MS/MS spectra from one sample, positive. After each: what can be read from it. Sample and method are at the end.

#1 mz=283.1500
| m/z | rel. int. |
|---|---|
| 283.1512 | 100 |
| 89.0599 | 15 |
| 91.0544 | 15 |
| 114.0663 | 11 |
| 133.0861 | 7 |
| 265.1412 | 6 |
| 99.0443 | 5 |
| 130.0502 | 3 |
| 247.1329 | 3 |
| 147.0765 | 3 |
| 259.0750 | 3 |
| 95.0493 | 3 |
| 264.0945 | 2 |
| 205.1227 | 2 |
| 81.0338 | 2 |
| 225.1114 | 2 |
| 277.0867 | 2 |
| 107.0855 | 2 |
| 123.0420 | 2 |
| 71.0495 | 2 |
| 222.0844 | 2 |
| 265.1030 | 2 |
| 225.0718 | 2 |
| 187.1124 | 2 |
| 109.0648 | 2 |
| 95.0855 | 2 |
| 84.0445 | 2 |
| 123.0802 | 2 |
Best ion formula, uncertain: C13H24NaO5+. This scan alone may not settle the call. Estimated probability 0.69. RT 1.8 min.
Peak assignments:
m/z 283.1512 C13H24NaO5+ precursor
m/z 265.1412 C13H22NaO4+
m/z 205.1227 C13H17O2+
m/z 187.1124 C13H15O+
m/z 133.0861 C6H13O3+
m/z 123.0802 C8H11O+
m/z 123.0420 C5H8NaO2+
m/z 109.0648 C7H9O+
m/z 107.0855 C8H11+
m/z 99.0443 C5H7O2+
m/z 95.0855 C7H11+
m/z 95.0493 C6H7O+
m/z 91.0544 C7H7+
m/z 89.0599 C4H9O2+
m/z 81.0338 C5H5O+
m/z 71.0495 C4H7O+

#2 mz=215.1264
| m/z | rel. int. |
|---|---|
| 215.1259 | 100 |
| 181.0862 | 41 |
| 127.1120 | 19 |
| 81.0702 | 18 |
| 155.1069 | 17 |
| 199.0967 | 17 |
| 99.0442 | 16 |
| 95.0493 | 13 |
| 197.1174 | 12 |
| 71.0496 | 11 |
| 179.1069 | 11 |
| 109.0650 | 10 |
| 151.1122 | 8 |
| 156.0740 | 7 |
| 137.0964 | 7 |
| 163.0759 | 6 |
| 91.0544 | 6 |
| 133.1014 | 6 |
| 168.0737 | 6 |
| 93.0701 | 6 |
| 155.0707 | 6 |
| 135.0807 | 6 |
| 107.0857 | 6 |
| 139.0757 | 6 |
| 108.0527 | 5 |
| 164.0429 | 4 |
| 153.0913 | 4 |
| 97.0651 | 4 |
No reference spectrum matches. Formula: undetermined. Low-mass fragments fit 155.0707 C8H11O3+, 151.1122 C10H15O+, 137.0964 C9H13O+, 127.1120 C8H15O+, 107.0857 C8H11+, 97.0651 C6H9O+, 93.0701 C7H9+, 81.0702 C6H9+, 71.0496 C4H7O+. RT 1.8 min.

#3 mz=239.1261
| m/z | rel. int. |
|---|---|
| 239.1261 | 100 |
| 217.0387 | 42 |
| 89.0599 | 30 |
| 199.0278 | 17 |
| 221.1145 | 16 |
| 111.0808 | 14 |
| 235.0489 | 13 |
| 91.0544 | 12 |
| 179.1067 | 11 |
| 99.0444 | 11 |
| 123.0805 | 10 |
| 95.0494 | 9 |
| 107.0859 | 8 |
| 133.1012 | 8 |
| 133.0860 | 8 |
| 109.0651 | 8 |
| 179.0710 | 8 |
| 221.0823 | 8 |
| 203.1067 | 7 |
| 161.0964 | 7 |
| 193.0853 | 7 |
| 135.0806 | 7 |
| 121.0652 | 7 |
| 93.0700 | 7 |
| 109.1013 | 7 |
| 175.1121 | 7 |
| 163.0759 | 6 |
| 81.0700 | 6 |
Best ion formula, uncertain: C11H20NaO4+. This ion alone may not settle the call. Estimated probability 0.65. RT 1.8 min.
Peak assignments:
m/z 239.1261 C11H20NaO4+ precursor
m/z 221.1145 C11H18NaO3+
m/z 179.1067 C11H15O2+
m/z 161.0964 C11H13O+
m/z 135.0806 C9H11O+
m/z 133.1012 C10H13+
m/z 133.0860 C6H13O3+
m/z 123.0805 C8H11O+
m/z 121.0652 C8H9O+
m/z 111.0808 C7H11O+
m/z 109.1013 C8H13+
m/z 109.0651 C7H9O+
m/z 107.0859 C8H11+
m/z 99.0444 C5H7O2+
m/z 95.0494 C6H7O+
m/z 93.0700 C7H9+
m/z 91.0544 C7H7+
m/z 89.0599 C4H9O2+
m/z 81.0700 C6H9+

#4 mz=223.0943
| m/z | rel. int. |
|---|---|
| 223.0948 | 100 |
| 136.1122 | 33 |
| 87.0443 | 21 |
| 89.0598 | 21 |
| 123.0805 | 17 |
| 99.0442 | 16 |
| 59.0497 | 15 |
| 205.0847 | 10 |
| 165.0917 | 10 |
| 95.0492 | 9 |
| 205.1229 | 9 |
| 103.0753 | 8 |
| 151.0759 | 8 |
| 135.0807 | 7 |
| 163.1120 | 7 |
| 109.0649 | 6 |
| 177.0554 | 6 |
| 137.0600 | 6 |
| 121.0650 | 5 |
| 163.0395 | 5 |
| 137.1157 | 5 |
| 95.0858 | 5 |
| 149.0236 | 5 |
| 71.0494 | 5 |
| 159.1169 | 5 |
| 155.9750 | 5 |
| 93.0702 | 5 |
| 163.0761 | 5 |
Ion C10H16NaO4+, likely [M+Na]+ of C10H16O4; structure open. This scan alone may not settle the call. Estimated probability 0.72. RT 1.8 min.
Peak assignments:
m/z 223.0948 C10H16NaO4+ precursor
m/z 205.0847 C10H14NaO3+
m/z 165.0917 C10H13O2+
m/z 163.0761 C10H11O2+
m/z 151.0759 C9H11O2+
m/z 137.0600 C8H9O2+
m/z 135.0807 C9H11O+
m/z 123.0805 C8H11O+
m/z 121.0650 C8H9O+
m/z 109.0649 C7H9O+
m/z 103.0753 C5H11O2+
m/z 99.0442 C5H7O2+
m/z 95.0858 C7H11+
m/z 95.0492 C6H7O+
m/z 93.0702 C7H9+
m/z 89.0598 C4H9O2+
m/z 87.0443 C4H7O2+
m/z 71.0494 C4H7O+
m/z 59.0497 C3H7O+

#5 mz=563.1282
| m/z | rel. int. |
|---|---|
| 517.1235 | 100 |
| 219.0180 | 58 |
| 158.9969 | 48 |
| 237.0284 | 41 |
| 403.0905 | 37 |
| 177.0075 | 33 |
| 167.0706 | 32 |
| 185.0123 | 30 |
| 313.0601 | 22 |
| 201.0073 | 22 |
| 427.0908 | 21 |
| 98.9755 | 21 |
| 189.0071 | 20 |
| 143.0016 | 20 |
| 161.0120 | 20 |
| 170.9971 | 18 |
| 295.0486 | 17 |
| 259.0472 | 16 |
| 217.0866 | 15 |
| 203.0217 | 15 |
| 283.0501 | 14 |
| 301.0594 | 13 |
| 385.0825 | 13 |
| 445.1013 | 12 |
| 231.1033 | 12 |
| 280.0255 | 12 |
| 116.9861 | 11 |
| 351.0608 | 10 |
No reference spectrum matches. Formula: undetermined. Neutral losses: CH2O2 to 517.1235. RT 1.8 min.

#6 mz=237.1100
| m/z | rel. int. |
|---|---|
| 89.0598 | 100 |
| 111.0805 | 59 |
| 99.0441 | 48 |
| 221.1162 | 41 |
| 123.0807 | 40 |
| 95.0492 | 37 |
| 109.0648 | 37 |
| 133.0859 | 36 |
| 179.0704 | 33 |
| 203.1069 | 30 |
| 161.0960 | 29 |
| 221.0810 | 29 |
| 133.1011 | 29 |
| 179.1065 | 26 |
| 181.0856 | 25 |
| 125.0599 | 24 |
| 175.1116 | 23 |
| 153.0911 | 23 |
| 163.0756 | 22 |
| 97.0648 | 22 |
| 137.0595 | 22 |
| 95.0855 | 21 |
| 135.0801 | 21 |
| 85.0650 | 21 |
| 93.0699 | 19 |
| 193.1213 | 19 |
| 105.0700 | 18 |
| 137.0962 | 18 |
Ion C11H18NaO4+, likely [M+Na]+ of C11H18O4; structure open. This ion alone may not settle the call. Estimated probability 0.84. RT 1.9 min.
Peak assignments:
m/z 193.1213 C10H18NaO2+
m/z 181.0856 C10H13O3+
m/z 179.1065 C11H15O2+
m/z 163.0756 C10H11O2+
m/z 161.0960 C11H13O+
m/z 153.0911 C9H13O2+
m/z 137.0962 C9H13O+
m/z 137.0595 C8H9O2+
m/z 135.0801 C9H11O+
m/z 133.1011 C10H13+
m/z 133.0859 C6H13O3+
m/z 125.0599 C7H9O2+
m/z 123.0807 C8H11O+
m/z 111.0805 C7H11O+
m/z 109.0648 C7H9O+
m/z 105.0700 C8H9+
m/z 99.0441 C5H7O2+
m/z 97.0648 C6H9O+
m/z 95.0855 C7H11+
m/z 95.0492 C6H7O+
m/z 93.0699 C7H9+
m/z 89.0598 C4H9O2+
m/z 85.0650 C5H9O+

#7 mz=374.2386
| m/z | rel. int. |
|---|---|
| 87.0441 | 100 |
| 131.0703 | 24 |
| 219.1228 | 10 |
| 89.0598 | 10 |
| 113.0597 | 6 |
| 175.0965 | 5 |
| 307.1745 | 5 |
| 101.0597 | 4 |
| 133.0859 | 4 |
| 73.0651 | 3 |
Best ion formula, uncertain: C15H36NO9+. Estimated probability 0.66. RT 1.9 min.
Peak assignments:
m/z 307.1745 C14H27O7+
m/z 175.0965 C8H15O4+
m/z 131.0703 C6H11O3+
m/z 113.0597 C6H9O2+
m/z 89.0598 C4H9O2+
m/z 87.0441 C4H7O2+
Structure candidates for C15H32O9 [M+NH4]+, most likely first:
COC(O)COCCOCCOCCOCCOCCOCCO (0.41)
none of these (0.59)

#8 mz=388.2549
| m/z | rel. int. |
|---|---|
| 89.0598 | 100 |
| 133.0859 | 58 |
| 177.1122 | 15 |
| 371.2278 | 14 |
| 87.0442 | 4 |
Likely Octaethylene glycol, OCCOCCOCCOCCOCCOCCOCCOCCO (C16H34O9, [M+NH4]+). Likely class: Organooxygen compounds. Estimated probability 0.75. RT 1.9 min.
Peak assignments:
m/z 371.2278 C16H35O9+
m/z 177.1122 C8H17O4+
m/z 133.0859 C6H13O3+
m/z 89.0598 C4H9O2+
m/z 87.0442 C4H7O2+
Structure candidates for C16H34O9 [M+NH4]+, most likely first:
Octaethylene glycol, OCCOCCOCCOCCOCCOCCOCCOCCO (0.75)
none of these (0.25)

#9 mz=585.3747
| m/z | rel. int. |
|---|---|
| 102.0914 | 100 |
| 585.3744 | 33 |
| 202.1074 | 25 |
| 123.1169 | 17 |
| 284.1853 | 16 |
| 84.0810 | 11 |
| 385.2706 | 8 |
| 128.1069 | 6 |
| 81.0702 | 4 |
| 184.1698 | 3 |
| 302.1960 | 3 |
Best ion formula, uncertain: C30H53N2O9+. Estimated probability 0.69. RT 1.9 min.
Peak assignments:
m/z 585.3744 C30H53N2O9+ precursor
m/z 385.2706 C20H37N2O5+
m/z 284.1853 C15H26NO4+
m/z 202.1074 C9H16NO4+
m/z 128.1069 C7H14NO+
m/z 123.1169 C9H15+
m/z 102.0914 C5H12NO+
m/z 84.0810 C5H10N+
Structure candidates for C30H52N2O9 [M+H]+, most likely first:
CC1(C)CC(OC(=O)CCC(=O)OC2CC(C)(C)N(CCOC(=O)CCC(=O)O)C(C)(C)C2)CC(C)(C)N1CCO (in silico) (0.10)
none of these (0.90)

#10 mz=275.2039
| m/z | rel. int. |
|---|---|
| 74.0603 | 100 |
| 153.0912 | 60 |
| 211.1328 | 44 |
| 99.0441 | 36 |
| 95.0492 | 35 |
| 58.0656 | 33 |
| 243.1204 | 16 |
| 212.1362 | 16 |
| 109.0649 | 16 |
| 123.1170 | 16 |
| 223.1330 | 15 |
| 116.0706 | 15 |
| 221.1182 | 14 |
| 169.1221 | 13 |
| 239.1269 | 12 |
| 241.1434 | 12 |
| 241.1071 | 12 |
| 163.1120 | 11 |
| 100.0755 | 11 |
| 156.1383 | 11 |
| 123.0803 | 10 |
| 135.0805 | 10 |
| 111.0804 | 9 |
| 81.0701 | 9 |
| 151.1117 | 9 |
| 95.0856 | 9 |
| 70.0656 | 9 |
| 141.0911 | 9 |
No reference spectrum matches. Formula: undetermined. Low-mass fragments fit 74.0603 C3H8NO+, 70.0656 C4H8N+, 58.0656 C3H8N+. RT 1.9 min.

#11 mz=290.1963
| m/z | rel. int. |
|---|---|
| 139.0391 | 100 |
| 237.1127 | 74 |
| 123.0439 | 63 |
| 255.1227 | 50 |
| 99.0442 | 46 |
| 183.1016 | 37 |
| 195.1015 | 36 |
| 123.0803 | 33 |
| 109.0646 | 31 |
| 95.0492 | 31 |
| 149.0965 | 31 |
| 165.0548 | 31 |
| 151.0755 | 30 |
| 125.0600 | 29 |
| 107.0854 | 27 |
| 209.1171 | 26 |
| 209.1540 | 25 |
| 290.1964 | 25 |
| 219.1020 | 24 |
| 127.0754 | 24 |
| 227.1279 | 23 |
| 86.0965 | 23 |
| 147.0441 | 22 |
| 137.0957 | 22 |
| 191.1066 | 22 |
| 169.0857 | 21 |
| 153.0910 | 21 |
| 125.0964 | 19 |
Ion C14H28NO5+, likely [M+H]+ of C14H27NO5; structure open. This scan alone may not settle the call. Estimated probability 0.71. RT 1.9 min.
Peak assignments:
m/z 290.1964 C14H28NO5+ precursor
m/z 227.1279 C12H19O4+
m/z 209.1540 C13H21O2+
m/z 209.1171 C12H17O3+
m/z 195.1015 C11H15O3+
m/z 191.1066 C12H15O2+
m/z 153.0910 C9H13O2+
m/z 151.0755 C9H11O2+
m/z 149.0965 C10H13O+
m/z 147.0441 C9H7O2+
m/z 139.0391 C7H7O3+
m/z 137.0957 C9H13O+
m/z 127.0754 C7H11O2+
m/z 125.0964 C8H13O+
m/z 125.0600 C7H9O2+
m/z 123.0803 C8H11O+
m/z 123.0439 C7H7O2+
m/z 109.0646 C7H9O+
m/z 107.0854 C8H11+
m/z 99.0442 C5H7O2+
m/z 95.0492 C6H7O+
m/z 86.0965 C5H12N+

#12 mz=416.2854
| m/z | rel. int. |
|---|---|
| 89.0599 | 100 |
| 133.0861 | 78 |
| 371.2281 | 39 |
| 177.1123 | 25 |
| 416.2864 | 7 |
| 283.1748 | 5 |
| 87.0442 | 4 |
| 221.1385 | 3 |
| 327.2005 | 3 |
Ion C18H42NO9+, likely [M+NH4]+ of C18H38O9; structure open. Estimated probability 0.84. RT 1.9 min.
Peak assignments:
m/z 416.2864 C18H42NO9+ precursor
m/z 371.2281 C16H35O9+
m/z 283.1748 C12H27O7+
m/z 177.1123 C8H17O4+
m/z 133.0861 C6H13O3+
m/z 89.0599 C4H9O2+
m/z 87.0442 C4H7O2+
Structure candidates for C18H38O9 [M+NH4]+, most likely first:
3,6,9,12,15,18,21,24-octaoxahexacosan-1-ol, CCOCCOCCOCCOCCOCCOCCOCCOCCO (0.41)
none of these (0.59)

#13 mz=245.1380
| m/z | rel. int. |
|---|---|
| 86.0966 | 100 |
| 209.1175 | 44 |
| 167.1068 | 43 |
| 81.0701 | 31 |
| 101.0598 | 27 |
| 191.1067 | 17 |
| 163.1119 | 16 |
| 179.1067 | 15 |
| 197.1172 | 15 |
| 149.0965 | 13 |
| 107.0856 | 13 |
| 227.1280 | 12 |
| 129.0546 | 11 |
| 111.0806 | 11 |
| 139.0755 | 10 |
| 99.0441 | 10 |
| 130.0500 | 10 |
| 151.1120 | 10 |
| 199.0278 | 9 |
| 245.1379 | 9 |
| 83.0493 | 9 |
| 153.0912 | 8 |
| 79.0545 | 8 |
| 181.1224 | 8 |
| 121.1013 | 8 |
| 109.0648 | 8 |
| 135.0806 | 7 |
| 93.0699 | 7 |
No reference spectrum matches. Formula: undetermined. Neutral losses: H2O to 227.1280, 2 H2O to 209.1175, 3 H2O to 191.1067. Low-mass fragments fit 151.1120 C10H15O+, 107.0856 C8H11+, 93.0699 C7H9+, 86.0966 C5H12N+, 83.0493 C5H7O+, 81.0701 C6H9+, 79.0545 C6H7+. Possible markers: 86.0966 (leucine or isoleucine immonium). RT 2.0 min.

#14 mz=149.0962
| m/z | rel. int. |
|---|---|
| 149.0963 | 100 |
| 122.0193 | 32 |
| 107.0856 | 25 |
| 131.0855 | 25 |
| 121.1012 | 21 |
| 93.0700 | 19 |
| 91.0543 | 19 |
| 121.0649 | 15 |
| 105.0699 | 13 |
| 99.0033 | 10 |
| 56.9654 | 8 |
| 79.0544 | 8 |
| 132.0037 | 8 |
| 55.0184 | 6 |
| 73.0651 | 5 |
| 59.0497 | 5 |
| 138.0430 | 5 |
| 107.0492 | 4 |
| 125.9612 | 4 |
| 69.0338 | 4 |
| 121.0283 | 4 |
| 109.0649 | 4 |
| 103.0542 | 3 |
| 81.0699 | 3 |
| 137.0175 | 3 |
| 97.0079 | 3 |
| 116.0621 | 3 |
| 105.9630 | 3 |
The ion is C10H13O+. Estimated probability 1.00. RT 2.0 min.
Peak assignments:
m/z 149.0963 C10H13O+ precursor
m/z 131.0855 C10H11+
m/z 121.0649 C8H9O+
m/z 109.0649 C7H9O+
m/z 107.0856 C8H11+
m/z 107.0492 C7H7O+
m/z 105.0699 C8H9+
m/z 103.0542 C8H7+
m/z 93.0700 C7H9+
m/z 91.0543 C7H7+
m/z 81.0699 C6H9+
m/z 79.0544 C6H7+
m/z 73.0651 C4H9O+
m/z 69.0338 C4H5O+
m/z 59.0497 C3H7O+
m/z 55.0184 C3H3O+

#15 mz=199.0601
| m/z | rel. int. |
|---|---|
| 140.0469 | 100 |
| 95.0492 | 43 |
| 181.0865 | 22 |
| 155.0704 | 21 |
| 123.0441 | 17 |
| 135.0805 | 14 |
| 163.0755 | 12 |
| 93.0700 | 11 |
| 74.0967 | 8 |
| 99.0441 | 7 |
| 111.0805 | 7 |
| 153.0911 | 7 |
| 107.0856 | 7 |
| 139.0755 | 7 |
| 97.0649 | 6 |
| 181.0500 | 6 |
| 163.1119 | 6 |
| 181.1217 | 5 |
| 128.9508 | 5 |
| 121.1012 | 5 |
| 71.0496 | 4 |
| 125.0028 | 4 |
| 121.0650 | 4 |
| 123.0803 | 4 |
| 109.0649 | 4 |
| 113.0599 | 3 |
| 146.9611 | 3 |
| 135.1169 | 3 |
[M+H]+ of C9H10O5; a weak lead is Syringic acid, COc1cc(C(=O)O)cc(OC)c1O or something close to it. Estimated probability 0.52. RT 2.0 min.
Peak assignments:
m/z 181.0500 C9H9O4+
m/z 155.0704 C8H11O3+
m/z 140.0469 C7H8O3+•
m/z 123.0441 C7H7O2+
m/z 111.0805 C7H11O+
m/z 99.0441 C5H7O2+
m/z 97.0649 C6H9O+
m/z 95.0492 C6H7O+
m/z 93.0700 C7H9+
m/z 71.0496 C4H7O+
Structure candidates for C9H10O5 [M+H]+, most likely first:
Syringic acid, COc1cc(C(=O)O)cc(OC)c1O (0.29)
3-Hydroxy-4,5-dimethoxybenzoic acid, COc1cc(C(=O)O)cc(O)c1OC (0.16)
none of these (0.55)

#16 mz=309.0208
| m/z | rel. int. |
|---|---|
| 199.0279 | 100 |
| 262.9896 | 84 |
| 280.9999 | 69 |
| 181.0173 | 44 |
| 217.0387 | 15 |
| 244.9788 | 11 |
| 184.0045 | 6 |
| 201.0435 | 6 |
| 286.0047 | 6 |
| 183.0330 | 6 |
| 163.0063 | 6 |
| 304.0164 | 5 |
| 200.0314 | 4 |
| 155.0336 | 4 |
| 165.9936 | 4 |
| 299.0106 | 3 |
Likely calcium adduct ion: CaC11H13N2O4S+. Estimated probability 0.67. RT 2.0 min.

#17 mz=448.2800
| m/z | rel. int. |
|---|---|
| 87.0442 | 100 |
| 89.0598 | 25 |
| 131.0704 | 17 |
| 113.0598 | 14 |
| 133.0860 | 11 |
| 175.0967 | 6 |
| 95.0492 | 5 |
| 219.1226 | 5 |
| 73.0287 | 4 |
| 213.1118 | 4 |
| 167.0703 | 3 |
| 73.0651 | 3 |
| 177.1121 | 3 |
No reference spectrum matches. Tentative formulas, best first: C24H38N3O5+ (97% of fragment height); C22H43NO6P+ (97% of fragment height). Low-mass fragments fit 89.0598 C4H9O2+, 87.0442 C4H7O2+. Possible markers: 89.0598 (polyethylene glycol unit). RT 2.0 min.

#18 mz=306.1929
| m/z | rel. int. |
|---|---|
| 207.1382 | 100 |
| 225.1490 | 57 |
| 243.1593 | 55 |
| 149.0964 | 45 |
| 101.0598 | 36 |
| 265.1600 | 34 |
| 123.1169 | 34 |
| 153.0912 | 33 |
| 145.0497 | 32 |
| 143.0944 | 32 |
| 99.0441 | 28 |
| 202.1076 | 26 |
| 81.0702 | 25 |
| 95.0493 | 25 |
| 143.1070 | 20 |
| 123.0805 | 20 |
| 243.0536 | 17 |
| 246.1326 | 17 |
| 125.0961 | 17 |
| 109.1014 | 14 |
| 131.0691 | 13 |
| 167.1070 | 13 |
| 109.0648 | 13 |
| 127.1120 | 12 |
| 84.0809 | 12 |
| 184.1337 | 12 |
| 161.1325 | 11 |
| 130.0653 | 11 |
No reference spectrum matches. Tentative formulas, best first: C14H28NO6+ (91% of fragment height). Low-mass fragments fit 161.1325 C12H17+, 143.1070 C8H15O2+, 130.0653 C9H8N+, 123.1169 C9H15+, 109.1014 C8H13+, 84.0809 C5H10N+, 81.0702 C6H9+. RT 2.0 min.

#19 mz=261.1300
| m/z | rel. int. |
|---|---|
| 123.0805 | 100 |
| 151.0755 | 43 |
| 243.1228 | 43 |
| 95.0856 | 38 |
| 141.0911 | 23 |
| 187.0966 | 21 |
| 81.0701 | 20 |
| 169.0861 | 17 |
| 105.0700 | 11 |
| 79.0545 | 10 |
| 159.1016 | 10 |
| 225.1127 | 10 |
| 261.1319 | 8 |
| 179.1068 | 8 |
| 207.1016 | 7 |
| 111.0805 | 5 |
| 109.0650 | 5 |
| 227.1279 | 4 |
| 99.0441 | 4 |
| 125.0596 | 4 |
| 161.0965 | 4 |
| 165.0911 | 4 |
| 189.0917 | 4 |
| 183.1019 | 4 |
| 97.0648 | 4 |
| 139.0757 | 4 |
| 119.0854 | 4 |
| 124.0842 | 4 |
[M+Na]+ of C10H22O6; best candidate, uncertain: pentaethylene glycol, OCCOCCOCCOCCOCCO. This ion alone may not settle the call. Estimated probability 0.63. RT 2.0 min.
Peak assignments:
m/z 261.1319 C10H22NaO6+ precursor
m/z 187.0966 C9H15O4+
m/z 169.0861 C9H13O3+
m/z 159.1016 C8H15O3+
m/z 151.0755 C9H11O2+
m/z 141.0911 C8H13O2+
m/z 125.0596 C7H9O2+
m/z 123.0805 C8H11O+
m/z 111.0805 C7H11O+
m/z 109.0650 C7H9O+
m/z 105.0700 C8H9+
m/z 99.0441 C5H7O2+
m/z 95.0856 C7H11+
m/z 81.0701 C6H9+
m/z 79.0545 C6H7+

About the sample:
Species: Homo sapiens
Acquired on: Q Exactive
Sample: method: C18 positive ESI, Q Exactive; material: vagina; clinical group: healthy; extract: ethanol-water (9:1)
Title: Amerindians UrbanizationGradient
